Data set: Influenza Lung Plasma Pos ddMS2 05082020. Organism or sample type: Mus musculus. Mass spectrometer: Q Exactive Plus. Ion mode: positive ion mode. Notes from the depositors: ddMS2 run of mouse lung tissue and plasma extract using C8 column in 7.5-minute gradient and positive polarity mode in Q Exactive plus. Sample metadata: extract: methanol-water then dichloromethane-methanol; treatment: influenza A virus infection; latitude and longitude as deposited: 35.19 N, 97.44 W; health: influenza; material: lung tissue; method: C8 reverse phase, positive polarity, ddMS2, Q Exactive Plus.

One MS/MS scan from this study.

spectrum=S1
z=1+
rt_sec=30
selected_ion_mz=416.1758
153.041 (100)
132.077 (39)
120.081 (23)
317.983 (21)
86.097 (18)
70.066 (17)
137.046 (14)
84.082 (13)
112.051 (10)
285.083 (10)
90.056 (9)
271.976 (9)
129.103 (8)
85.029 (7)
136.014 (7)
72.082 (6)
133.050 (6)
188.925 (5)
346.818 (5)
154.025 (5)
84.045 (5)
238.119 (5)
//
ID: Low-mass fragments fit 120.081 C8H10N+, 112.051 C4H6N3O+, 90.056 C3H8NO2+, 86.097 C5H12N+, 85.029 C4H5O2+, 84.082 C5H10N+, 72.082 C4H10N+, 70.066 C4H8N+. No formula scored well. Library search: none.
